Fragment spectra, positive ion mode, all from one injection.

Spectrum(spectrum="F1", precursor_mz=548.3480, precursor_charge="1+", x=[89.0590,104.1066,105.1105,133.0874,177.1118,184.0715,489.2737,490.2788,530.2598,548.3473], RelativeIntensity=[7.80,100.00,14.48,6.16,6.77,6.40,33.06,10.28,6.49,55.66], annotation=["","C5H14NO+","","","","","C23H47KO6P+ (loss of C3H9N)","","","C26H56KNO6P+ precursor"])
Result: Best ion formula, uncertain: C26H56KNO6P+. This ion alone may not settle the call. Elutes at 4.5 min.

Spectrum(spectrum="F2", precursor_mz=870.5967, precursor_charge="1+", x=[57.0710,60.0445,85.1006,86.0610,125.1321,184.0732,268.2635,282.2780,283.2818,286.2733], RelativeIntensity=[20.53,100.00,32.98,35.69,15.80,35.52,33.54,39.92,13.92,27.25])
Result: By mass alone: 125.1321 C9H17+, 85.1006 C6H13+, 60.0445 C2H6NO+. Elutes at 5.7 min.

Spectrum(spectrum="F3", precursor_mz=686.4736, precursor_charge="1+", x=[86.0969,89.0587,184.0719,505.4244,506.4236,627.3990,628.4044,629.4136,630.4153,686.4743], RelativeIntensity=[30.44,20.24,13.66,15.49,17.63,49.46,19.52,100.00,18.65,75.98], annotation=["C5H12N+","","","","","C32H61NaO8P+ (loss of C3H9N)","","C32H63NaO8P+ (loss of C3H7N)","","C35H70NNaO8P+ precursor"])
Result: Likely the lipid PC 27:0 (C35H70NO8P, [M+Na]+). Elutes at 5.9 min.

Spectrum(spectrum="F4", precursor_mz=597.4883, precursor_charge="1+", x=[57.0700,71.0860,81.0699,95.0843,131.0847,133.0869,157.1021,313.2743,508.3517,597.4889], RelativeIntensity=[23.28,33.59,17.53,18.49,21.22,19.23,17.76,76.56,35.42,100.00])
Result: Best ion formula, uncertain: C39H65O4+. Elutes at 5.9 min.

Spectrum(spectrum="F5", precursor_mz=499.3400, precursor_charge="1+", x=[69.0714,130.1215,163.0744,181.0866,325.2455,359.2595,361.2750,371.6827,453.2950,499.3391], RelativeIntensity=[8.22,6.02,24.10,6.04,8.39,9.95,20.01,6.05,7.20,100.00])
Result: Not annotated. Elutes at 5.9 min.

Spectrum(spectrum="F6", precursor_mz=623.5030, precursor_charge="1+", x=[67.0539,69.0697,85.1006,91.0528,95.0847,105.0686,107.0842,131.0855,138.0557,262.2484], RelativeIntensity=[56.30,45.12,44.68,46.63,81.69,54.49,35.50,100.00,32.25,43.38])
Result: By mass alone: 138.0557 C7H8NO2+, 131.0855 C10H11+, 95.0847 C7H11+, 85.1006 C6H13+, 69.0697 C5H9+, 67.0539 C5H7+. Elutes at 6.0 min.

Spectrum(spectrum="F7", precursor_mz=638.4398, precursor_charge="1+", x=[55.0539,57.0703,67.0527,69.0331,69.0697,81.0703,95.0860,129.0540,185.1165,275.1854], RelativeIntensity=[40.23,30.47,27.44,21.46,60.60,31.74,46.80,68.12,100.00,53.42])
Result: Tentative formulas, best first: C32H65NO9P+ (80% of fragment height); C39H60NO6+ (80% of fragment height). By mass alone: 95.0860 C7H11+, 81.0703 C6H9+, 69.0697 C5H9+, 57.0703 C4H9+, 55.0539 C4H7+. Elutes at 6.2 min.

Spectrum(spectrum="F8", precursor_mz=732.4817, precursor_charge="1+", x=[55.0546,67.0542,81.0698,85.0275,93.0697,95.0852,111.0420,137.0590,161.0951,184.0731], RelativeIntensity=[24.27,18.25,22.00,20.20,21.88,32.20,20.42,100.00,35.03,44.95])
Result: By mass alone: 95.0852 C7H11+, 93.0697 C7H9+, 85.0275 C4H5O2+, 81.0698 C6H9+, 67.0542 C5H7+, 55.0546 C4H7+. Elutes at 6.4 min.

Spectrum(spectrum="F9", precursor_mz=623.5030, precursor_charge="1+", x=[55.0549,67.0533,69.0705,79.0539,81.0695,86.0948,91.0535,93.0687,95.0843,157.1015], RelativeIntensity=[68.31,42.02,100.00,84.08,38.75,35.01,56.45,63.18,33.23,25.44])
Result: By mass alone: 157.1015 C12H13+, 91.0535 C7H7+, 81.0695 C6H9+, 79.0539 C6H7+, 69.0705 C5H9+, 67.0533 C5H7+, 55.0549 C4H7+. Often a marker: 91.0535 (benzyl or tropylium); isomers are possible. Elutes at 6.6 min.

Spectrum(spectrum="F10", precursor_mz=569.4891, precursor_charge="1+", x=[57.0698,70.0651,71.0684,86.0953,95.0861,107.0849,113.0707,115.0870,116.0703,116.0901], RelativeIntensity=[16.09,66.89,6.02,6.06,6.88,7.22,6.45,100.00,32.76,9.19], annotation=["C4H9+","C4H8N+","","","C7H11+","C8H11+","C5H9N2O+","C5H11N2O+","C5H10NO2+",""])
Result: C33H65N2O5+; most likely C33H64N2O5 as [M+H]+. No structure assigned. Class: Carboxylic acids and derivatives. Elutes at 6.6 min.
Ranked candidates for C33H64N2O5 [M+H]+: CCCCCCCCCCCCCC(=O)OC(CCCCCC)CCCCCCC(=O)NC(CCCN)C(=O)O, p=19%; 5-amino-2-(9-decanoyloxyoctadecanoylamino)pentanoic acid, CCCCCCCCCC(=O)OC(CCCCCCCCC)CCCCCCCC(=O)NC(CCCN)C(=O)O, p=17%; 5-amino-2-(9-undecanoyloxyheptadecanoylamino)pentanoic acid, CCCCCCCCCCC(=O)OC(CCCCCCCC)CCCCCCCC(=O)NC(CCCN)C(=O)O, p=10%; 5-amino-2-(8-dodecanoyloxyhexadecanoylamino)pentanoic acid, CCCCCCCCCCCC(=O)OC(CCCCCCCC)CCCCCCC(=O)NC(CCCN)C(=O)O, p=10%; other, p=44%

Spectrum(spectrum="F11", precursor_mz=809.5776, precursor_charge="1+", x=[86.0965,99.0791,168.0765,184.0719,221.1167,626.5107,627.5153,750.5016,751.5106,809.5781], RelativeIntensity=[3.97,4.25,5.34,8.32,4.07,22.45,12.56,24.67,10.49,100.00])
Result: Mass differences fit C3H9N to 750.5016. By mass alone: 168.0765 C7H10N3O2+, 86.0965 C5H12N+. Elutes at 6.7 min.

Spectrum(spectrum="F12", precursor_mz=628.5854, precursor_charge="1+", x=[60.0446,71.0852,74.0600,254.2470,398.3621,524.8243,592.5657,610.5752,611.5789,628.5846], RelativeIntensity=[16.91,24.65,17.00,16.64,17.15,16.03,26.49,100.00,55.37,18.25], annotation=["C2H6NO+","C5H11+","C3H8NO+","C16H32NO+","C24H48NO3+","","C38H74NO3+ (loss of 2 H2O)","C38H76NO4+ (loss of H2O)","","C38H78NO5+ precursor"])
Result: A weak lead: Cer 38:0;O4, C38H77NO5, [M+H]+. Elutes at 6.8 min.

Spectrum(spectrum="F13", precursor_mz=775.5947, precursor_charge="1+", x=[86.0968,184.0739,185.0770,201.1102,237.1975,578.5495,591.5391,614.5656,758.5928,775.5918], RelativeIntensity=[6.58,100.00,16.67,3.96,3.97,4.12,6.15,4.95,4.30,9.13], annotation=["C5H12N+","","","","","C37H72NO3+","","","","C42H84N2O8P+ precursor"])
Result: C42H84N2O8P+; most likely C42H80NO8P as [M+NH4]+. No structure assigned. A better scan would help confirm this. Elutes at 7.0 min.

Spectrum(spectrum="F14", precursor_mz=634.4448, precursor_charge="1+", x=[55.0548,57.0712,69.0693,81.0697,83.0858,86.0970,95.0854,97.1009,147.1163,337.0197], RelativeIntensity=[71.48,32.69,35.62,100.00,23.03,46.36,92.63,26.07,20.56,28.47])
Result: Tentative formulas, best first: C33H65NO8P+ (68% of fragment height). The first would be C33H64NO8P as [M+H]+. Assuming C33H65NO8P+: assigned ions: 147.1163 C11H15+, 97.1009 C7H13+, 95.0854 C7H11+, 86.0970 C5H12N+, 83.0858 C6H11+, 81.0697 C6H9+, 69.0693 C5H9+, 55.0548 C4H7+. Elutes at 7.0 min.

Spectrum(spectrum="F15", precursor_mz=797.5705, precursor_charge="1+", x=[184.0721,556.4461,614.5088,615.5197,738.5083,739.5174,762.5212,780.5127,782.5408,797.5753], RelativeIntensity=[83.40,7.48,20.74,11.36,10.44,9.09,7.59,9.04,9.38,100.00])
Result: No confident match or formula. Elutes at 7.0 min.

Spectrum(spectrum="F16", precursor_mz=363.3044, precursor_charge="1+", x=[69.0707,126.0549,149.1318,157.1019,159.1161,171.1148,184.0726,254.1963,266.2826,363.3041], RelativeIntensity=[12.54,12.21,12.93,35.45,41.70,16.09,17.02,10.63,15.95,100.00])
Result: By mass alone: 159.1161 C12H15+, 157.1019 C12H13+, 149.1318 C11H17+, 69.0707 C5H9+. Elutes at 7.0 min.

Spectrum(spectrum="F17", precursor_mz=377.3209, precursor_charge="1+", x=[57.0698,60.0440,67.0548,69.0698,83.0850,93.0693,95.0850,107.0854,142.0784,157.1010], RelativeIntensity=[16.47,13.38,11.87,14.16,11.80,14.56,26.27,25.73,14.01,100.00], annotation=["C4H9+","","C5H7+","C5H9+","C6H11+","C7H9+","C7H11+","C8H11+","C11H10+•","C12H13+"])
Result: Best ion formula, uncertain: C28H41+. The call may need more than this one scan. Elutes at 7.2 min.
Ranked candidates: Cc1c2c(cc3c1CCC1(C)C3CCC1C(C)C=CC(C)C(C)C)CCC=C2 as [M+H]+, p=8%; Cc1c2c(cc3c1CCC1(C)C3CCC1C(C)C=CC(C)C(C)C)CC(O)CC2 as [M+H-H2O]+, p=3%; other, p=89%

Spectrum(spectrum="F18", precursor_mz=700.4893, precursor_charge="1+", x=[86.0960,99.1169,184.0731,517.4216,518.4288,641.4136,642.4211,643.4258,659.2848,700.4886], RelativeIntensity=[35.47,8.69,74.51,18.99,8.78,65.23,22.22,14.27,6.58,100.00], annotation=["C5H12N+","C7H15+","","C31H58NaO4+","","C33H63NaO8P+ (loss of C3H9N)","","","","C36H72NNaO8P+ precursor"])
Result: Best ion formula, uncertain: C36H72NNaO8P+. Class: Glycerophospholipids. Elutes at 7.2 min.

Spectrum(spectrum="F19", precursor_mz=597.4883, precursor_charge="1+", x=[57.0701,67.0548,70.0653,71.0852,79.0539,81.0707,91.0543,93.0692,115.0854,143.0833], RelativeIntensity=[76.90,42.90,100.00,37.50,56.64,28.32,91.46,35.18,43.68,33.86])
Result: By mass alone: 93.0692 C7H9+, 91.0543 C7H7+, 81.0707 C6H9+, 79.0539 C6H7+, 71.0852 C5H11+, 70.0653 C4H8N+, 67.0548 C5H7+, 57.0701 C4H9+. Often a marker: 91.0543 (benzyl or tropylium), 70.0653 (proline immonium); isomers are possible. Elutes at 7.3 min.

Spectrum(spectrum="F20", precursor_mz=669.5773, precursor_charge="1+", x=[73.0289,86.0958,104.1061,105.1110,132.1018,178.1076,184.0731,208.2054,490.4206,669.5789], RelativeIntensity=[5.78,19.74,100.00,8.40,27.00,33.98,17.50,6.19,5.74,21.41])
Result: By mass alone: 104.1061 C5H14NO+, 86.0958 C5H12N+, 73.0289 C3H5O2+. Often a marker: 104.1061 (choline); isomers are possible. Elutes at 7.4 min.

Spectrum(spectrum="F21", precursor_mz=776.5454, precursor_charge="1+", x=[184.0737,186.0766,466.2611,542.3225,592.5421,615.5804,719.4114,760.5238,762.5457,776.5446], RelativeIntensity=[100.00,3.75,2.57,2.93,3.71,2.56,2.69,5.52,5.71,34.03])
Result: Best ion formula, uncertain: C41H79NO10P+. Class: Glycerophospholipids. Elutes at 7.6 min.

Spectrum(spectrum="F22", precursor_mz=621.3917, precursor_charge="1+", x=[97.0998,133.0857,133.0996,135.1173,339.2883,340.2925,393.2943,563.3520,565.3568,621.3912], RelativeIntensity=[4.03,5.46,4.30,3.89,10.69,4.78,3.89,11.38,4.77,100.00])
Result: By mass alone: 135.1173 C10H15+. Elutes at 7.6 min.

Spectrum(spectrum="F23", precursor_mz=365.3209, precursor_charge="1+", x=[81.0701,95.0852,109.1006,123.1159,157.1008,158.1042,159.1167,160.1199,211.1467,365.3208], RelativeIntensity=[7.08,9.27,9.11,7.93,69.68,6.98,62.50,8.95,6.20,100.00], annotation=["C6H9+","C7H11+","C8H13+","C9H15+","C12H13+","","C12H15+","","","C27H41+ precursor"])
Result: Best ion formula, uncertain: C27H41+. Elutes at 7.6 min.

Spectrum(spectrum="F24", precursor_mz=760.5139, precursor_charge="1+", x=[184.0728,277.1791,278.1830,351.2167,383.2430,619.4929,620.4954,728.4872,729.4875,760.5137], RelativeIntensity=[99.51,76.03,17.76,74.71,100.00,46.44,24.16,25.88,18.62,64.94], annotation=["","C17H25O3+","","C20H31O5+","C21H35O6+","C38H67O6+","C38H69O4P+•","C39H71NO9P+ (loss of CH4O)","","C40H75NO10P+ precursor"])
Result: Best ion formula, uncertain: C40H75NO10P+. Class: Glycerophospholipids. Elutes at 8.2 min.

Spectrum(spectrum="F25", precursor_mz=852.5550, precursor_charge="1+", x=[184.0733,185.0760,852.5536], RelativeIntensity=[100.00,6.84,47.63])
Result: Best ion formula, uncertain: C48H80NNaO8P+. This ion alone may not settle the call. Elutes at 9.0 min.

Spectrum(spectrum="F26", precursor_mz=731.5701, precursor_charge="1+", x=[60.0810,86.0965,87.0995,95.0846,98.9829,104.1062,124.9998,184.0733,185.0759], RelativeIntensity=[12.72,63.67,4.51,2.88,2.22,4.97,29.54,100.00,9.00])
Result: Tentative formulas, best first: C40H80N2O7P+ (86% of fragment height). By mass alone: 86.0965 C5H12N+, 60.0810 C3H10N+. Elutes at 9.4 min.

Spectrum(spectrum="F27", precursor_mz=725.5593, precursor_charge="1+", x=[60.0811,71.0726,86.0965,98.9833,104.1069,125.0002,184.0733,185.0763], RelativeIntensity=[13.78,4.72,43.04,4.14,3.52,28.59,100.00,4.56], annotation=["C3H10N+","","C5H12N+","H4O4P+","","C2H6O4P+","",""])
Result: Likely the lipid SM 36:4;O2 (C41H77N2O6P, [M+H]+). Elutes at 9.4 min.

Spectrum(spectrum="F28", precursor_mz=870.5967, precursor_charge="1+", x=[60.0805,71.0734,86.0965,87.0995,104.1060,124.9994,184.0733,185.0763], RelativeIntensity=[5.10,2.00,20.61,2.91,3.52,10.57,100.00,5.95], annotation=["C3H10N+","","C5H12N+","","","C2H6O4P+","",""])
Result: Best ion formula, uncertain: C51H85NO8P+. Class: Glycerophospholipids. Elutes at 9.7 min.

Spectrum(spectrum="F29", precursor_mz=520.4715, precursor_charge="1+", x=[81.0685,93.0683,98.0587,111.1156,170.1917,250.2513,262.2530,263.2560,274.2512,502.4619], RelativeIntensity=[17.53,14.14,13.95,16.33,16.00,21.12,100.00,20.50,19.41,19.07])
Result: Likely the lipid Cer 33:3;O2 (C33H61NO3, [M+H]+). Elutes at 9.9 min.

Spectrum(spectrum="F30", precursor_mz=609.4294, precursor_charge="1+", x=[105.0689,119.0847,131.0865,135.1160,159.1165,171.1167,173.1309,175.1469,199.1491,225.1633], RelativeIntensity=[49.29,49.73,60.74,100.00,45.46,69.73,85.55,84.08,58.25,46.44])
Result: By mass alone: 171.1167 C13H15+, 159.1165 C12H15+, 135.1160 C10H15+, 119.0847 C9H11+, 105.0689 C8H9+. Elutes at 10.0 min.

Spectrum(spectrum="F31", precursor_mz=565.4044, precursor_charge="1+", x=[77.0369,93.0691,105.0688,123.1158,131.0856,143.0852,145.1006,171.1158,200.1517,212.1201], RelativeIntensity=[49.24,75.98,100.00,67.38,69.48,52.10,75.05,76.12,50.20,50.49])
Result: Best ion formula, uncertain: C40H53O2+. Elutes at 10.0 min.

Spectrum(spectrum="F32", precursor_mz=720.5774, precursor_charge="1+", x=[60.0443,71.0856,81.0695,123.1163,231.2094,257.2256,274.2530,284.2963,285.2973,292.2651], RelativeIntensity=[61.52,22.01,100.00,24.85,25.78,26.37,67.97,25.81,38.48,21.37], annotation=["","C5H11+","C6H9+","C9H15+","C17H27+","C19H29+","C19H32N+","","",""])
Result: Best ion formula, uncertain: C43H78NO7+. Elutes at 10.4 min.

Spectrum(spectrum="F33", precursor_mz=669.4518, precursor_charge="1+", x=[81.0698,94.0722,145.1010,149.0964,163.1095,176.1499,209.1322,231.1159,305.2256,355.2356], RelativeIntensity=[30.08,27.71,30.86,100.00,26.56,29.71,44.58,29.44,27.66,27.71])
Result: By mass alone: 149.0964 C10H13O+, 145.1010 C11H13+, 81.0698 C6H9+. Elutes at 10.8 min.

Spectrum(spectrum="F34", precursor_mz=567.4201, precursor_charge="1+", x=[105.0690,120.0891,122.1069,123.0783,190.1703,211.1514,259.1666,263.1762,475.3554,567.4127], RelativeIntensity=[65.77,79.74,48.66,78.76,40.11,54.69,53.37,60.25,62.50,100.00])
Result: By mass alone: 105.0690 C8H9+. Elutes at 10.8 min.

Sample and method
Organism: Tunicata
Mass spectrometer: 6545 Q-TOF LC/MS
Preparation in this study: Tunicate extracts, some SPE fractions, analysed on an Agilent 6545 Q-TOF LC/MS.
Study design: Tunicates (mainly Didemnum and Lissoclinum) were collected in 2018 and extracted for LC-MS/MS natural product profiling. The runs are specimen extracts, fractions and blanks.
Method: Agilent 6545 Q-TOF LC/MS
Material: tunicate
Dataset: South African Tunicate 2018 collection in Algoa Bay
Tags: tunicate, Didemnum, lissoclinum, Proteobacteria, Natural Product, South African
